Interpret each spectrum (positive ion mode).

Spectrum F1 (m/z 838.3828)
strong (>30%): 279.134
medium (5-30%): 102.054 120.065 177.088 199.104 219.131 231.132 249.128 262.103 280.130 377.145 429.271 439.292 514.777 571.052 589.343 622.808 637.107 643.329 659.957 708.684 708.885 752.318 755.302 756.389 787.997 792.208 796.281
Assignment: Small ions: 120.065 C4H10NO3+. Retention 4.9 min.

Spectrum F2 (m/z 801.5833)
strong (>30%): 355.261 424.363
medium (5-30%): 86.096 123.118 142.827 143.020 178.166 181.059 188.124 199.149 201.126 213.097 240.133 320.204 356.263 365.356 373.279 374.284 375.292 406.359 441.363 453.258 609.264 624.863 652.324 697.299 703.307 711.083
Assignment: Small ions: 86.096 C5H12N+. Retention 5.6 min.

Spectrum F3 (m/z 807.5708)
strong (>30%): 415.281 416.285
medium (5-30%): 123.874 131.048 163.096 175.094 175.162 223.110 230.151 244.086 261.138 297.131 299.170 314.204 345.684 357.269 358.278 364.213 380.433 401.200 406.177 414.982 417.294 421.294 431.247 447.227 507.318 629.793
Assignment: Ion formula probably C48H80NaO8+. Retention 5.7 min.

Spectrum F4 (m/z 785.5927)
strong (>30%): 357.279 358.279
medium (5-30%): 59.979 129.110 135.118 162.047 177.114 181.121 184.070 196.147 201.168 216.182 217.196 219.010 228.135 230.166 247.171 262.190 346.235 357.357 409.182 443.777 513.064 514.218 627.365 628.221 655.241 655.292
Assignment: The ion is C48H81O8+. This scan alone may not settle the call. Much of the strong signal is not assigned to this ion. Retention 5.8 min.

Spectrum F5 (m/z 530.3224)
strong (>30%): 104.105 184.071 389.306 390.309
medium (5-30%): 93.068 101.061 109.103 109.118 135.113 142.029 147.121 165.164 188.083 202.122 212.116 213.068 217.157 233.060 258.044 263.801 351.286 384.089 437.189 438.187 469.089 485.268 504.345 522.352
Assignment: Ion formula probably C27H49NO7P+. Retention 6.9 min.

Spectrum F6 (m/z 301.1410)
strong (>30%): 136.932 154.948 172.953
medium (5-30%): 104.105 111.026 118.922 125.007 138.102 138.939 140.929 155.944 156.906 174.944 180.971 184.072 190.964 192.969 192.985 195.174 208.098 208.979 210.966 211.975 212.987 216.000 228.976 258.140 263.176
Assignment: Small ions: 138.102 C7H12N3+. Retention 7.4 min.

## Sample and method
Sample origin: Mus musculus
Mass spectrometer: maXis
Health: healthy
Genotype: specific pathogen free
Extract: ethanol-water (9:1)
Sex: female
Method: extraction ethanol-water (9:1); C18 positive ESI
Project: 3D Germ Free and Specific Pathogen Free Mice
